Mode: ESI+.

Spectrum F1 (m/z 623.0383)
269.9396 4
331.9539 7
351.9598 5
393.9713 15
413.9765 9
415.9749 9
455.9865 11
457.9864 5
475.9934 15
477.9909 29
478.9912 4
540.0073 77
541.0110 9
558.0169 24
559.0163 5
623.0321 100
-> Likely inorganic or metal-containing ion. This scan alone may not settle the call. Observed at 0.0 min.

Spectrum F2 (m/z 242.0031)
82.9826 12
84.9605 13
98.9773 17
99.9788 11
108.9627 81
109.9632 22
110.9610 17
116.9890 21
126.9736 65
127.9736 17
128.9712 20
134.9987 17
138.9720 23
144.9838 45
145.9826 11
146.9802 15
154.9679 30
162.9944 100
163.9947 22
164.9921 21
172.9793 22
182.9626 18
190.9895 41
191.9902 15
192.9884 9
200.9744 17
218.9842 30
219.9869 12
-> Likely inorganic or metal-containing ion. Observed at 0.2 min.

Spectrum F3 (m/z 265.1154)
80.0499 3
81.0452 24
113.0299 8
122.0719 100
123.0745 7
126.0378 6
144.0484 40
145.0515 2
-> Tentative composition C12H17N4OS+. This scan alone may not settle the call. Observed at 0.2 min.

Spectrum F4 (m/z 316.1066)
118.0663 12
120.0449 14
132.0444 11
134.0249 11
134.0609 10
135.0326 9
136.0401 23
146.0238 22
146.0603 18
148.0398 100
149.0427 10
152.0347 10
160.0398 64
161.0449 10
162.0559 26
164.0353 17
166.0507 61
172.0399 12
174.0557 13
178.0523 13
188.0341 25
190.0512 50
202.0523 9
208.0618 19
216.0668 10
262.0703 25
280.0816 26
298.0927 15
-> Reads as calcium adduct ion (CaC12H22NO6+). Observed at 0.3 min.

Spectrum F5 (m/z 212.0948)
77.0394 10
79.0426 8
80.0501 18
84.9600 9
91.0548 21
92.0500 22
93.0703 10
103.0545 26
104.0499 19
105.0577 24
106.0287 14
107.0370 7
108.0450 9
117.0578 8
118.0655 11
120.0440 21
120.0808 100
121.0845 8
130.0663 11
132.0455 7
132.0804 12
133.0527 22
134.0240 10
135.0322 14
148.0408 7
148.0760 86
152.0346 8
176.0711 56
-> Losses from the precursor: 2 H2O to 176.0711, CH2O2 + H2O to 148.0760, C5H8O4 to 80.0501. Ion C10H14NO4+, likely [M+H]+ of C10H13NO4; structure open. This scan alone may not settle the call. Observed at 0.5 min.
Chance of each structure for C10H13NO4 [M+H]+: CC(O)CNc1cc(C(=O)O)ccc1O 12%; CC(O)CNc1c(O)cccc1C(=O)O 7%; CC(O)CNc1ccc(O)c(C(=O)O)c1 (in silico) 5%; not listed 76%

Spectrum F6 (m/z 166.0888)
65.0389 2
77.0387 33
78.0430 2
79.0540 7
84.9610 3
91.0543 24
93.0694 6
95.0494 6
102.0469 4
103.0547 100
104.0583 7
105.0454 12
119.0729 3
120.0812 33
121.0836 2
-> Losses from the precursor: CH2O2 to 120.0812, C2H5NO2 to 91.0543. Tentatively Phenylalanine, NC(Cc1ccccc1)C(=O)O or a related isomer (C9H11NO2, [M+H]+). Observed at 0.5 min.
Chance of each structure for C9H11NO2 [M+H]+: Phenylalanine, NC(Cc1ccccc1)C(=O)O 36%; not listed 64%

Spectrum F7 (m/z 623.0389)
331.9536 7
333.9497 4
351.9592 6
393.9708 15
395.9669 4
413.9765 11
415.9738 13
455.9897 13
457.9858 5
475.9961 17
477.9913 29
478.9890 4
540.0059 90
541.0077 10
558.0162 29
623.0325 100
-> Likely inorganic or metal-containing ion. This scan alone may not settle the call. Observed at 0.6 min.

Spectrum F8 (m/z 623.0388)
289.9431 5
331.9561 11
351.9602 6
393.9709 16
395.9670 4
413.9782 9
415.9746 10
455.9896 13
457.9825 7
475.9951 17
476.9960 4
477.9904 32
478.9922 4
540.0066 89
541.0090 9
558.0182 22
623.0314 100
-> Likely inorganic or metal-containing ion. This scan alone may not settle the call. Observed at 1.1 min.

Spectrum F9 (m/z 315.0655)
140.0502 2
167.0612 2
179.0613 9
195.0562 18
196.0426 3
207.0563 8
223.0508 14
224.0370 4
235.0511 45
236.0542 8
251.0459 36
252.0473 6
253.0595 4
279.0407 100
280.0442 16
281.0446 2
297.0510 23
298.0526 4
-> Losses from the precursor: H2O to 297.0510, 2 H2O to 279.0407, CH2O2 + H2O to 251.0459. Ion C15H11N2O6+, likely [M+H]+ of C15H10N2O6; structure open. This scan alone may not settle the call. Observed at 1.6 min.

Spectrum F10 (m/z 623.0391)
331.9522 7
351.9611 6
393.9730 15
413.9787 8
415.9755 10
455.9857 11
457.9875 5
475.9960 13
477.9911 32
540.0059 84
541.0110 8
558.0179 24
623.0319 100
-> Likely inorganic or metal-containing ion. This scan alone may not settle the call. Observed at 1.7 min.

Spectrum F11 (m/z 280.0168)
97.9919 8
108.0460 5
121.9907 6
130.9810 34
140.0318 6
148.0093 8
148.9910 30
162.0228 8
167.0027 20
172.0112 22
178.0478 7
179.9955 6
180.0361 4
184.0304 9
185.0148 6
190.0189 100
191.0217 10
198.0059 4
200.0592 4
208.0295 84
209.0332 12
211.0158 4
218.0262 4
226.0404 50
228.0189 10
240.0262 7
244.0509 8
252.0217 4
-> Likely metal adduct ion. Observed at 1.7 min.

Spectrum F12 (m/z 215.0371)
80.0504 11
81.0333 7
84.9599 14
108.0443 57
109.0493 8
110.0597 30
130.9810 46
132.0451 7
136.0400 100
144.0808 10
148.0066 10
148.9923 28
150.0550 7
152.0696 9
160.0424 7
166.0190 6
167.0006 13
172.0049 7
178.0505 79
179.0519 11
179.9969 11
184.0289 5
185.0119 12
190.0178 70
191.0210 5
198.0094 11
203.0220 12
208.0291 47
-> Reads as calcium adduct ion (CaC6H11N2O4+). Observed at 1.7 min.

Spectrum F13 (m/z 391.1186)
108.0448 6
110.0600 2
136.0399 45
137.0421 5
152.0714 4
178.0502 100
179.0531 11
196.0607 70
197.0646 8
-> Tentative composition C18H19N2O8+. This ion alone may not settle the call. Observed at 1.8 min.

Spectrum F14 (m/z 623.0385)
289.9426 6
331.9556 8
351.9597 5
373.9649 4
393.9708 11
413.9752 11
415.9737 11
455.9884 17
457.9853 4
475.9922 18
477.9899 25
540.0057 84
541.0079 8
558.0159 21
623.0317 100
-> Likely inorganic or metal-containing ion. This scan alone may not settle the call. Observed at 2.2 min.

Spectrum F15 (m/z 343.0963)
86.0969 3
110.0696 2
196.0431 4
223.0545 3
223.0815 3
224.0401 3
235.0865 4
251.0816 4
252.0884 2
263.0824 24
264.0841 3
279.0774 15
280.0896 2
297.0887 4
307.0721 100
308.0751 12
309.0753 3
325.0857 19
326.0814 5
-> Losses from the precursor: 2 H2O to 307.0721, CH2O2 + H2O to 279.0774. Ion C17H15N2O6+, likely [M+H]+ of C17H14N2O6; structure open. Observed at 2.4 min.

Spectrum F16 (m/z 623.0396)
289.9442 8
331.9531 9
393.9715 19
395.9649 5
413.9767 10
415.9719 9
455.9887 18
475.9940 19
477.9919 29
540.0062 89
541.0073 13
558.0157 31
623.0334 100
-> Likely inorganic or metal-containing ion. This scan alone may not settle the call. Observed at 2.7 min.

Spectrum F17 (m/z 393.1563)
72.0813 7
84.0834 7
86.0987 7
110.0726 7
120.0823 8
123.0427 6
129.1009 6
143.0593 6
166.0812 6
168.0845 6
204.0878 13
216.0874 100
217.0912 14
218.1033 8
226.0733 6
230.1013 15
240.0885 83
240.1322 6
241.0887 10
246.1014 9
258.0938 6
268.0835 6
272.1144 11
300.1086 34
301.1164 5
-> [M+H]+ of C16H20N6O6; best candidate, uncertain: COC(=O)NC(C(=O)OC)C(O)Cc1c(C)nc2n(C)c3nc[nH]c3c(=O)n12. Likely class: Carboxylic acids and derivatives. Observed at 2.8 min.
Chance of each structure for C16H20N6O6 [M+H]+: COC(=O)NC(C(=O)OC)C(O)Cc1c(C)nc2n(C)c3nc[nH]c3c(=O)n12 63%; COC(=O)NC(CC(O)c1c(C)nc2n(C)c3nc[nH]c3c(=O)n12)C(=O)OC (in silico) 3%; not listed 34%

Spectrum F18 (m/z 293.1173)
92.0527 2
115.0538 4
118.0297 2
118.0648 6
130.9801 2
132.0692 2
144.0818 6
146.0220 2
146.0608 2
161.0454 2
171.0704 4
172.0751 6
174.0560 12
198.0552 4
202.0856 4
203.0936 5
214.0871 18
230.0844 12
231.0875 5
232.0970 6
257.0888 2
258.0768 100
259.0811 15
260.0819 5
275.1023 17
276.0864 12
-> Losses from the precursor: NH3 to 276.0864, H2O to 275.1023, H2O + NH3 to 258.0768. Tentative composition C14H17N2O5+. This scan alone may not settle the call. Observed at 2.9 min.

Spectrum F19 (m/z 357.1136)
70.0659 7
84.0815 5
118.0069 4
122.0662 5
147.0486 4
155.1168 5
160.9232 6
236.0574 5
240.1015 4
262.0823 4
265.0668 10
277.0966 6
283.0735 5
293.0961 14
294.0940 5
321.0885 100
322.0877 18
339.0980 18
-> Losses from the precursor: H2O to 339.0980, 2 H2O to 321.0885, CH2O2 + H2O to 293.0961. Ion C18H17N2O6+, likely [M+H]+ of C18H16N2O6; structure open. This scan alone may not settle the call. Observed at 2.9 min.
Chance of each structure for C18H16N2O6 [M+H]+: minocromil, CCCc1c2nc(C(=O)O)cc(NC)c2cc2c(=O)cc(C(=O)O)oc12 5%; CC1(C)C=Cc2cc(-c3c(C(=O)O)c(N)[nH]c(=O)c3C(=O)O)ccc2O1 3%; CCCCc1cc2c(=O)cc(C(=O)O)[nH]c2c2c(=O)cc(C(=O)O)[nH]c12 3%; not listed 89%

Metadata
Organism or sample type: Homo sapiens
Mass spectrometer: maXis
Preparation in this study: Fecal extracts analysed by C18 reversed-phase UHPLC coupled to a high-resolution Q-Exactive mass spectrometer.
This injection: material: feces; clinical group: ulcerative colitis
Project: IBD Severity Part 2 Human Samples
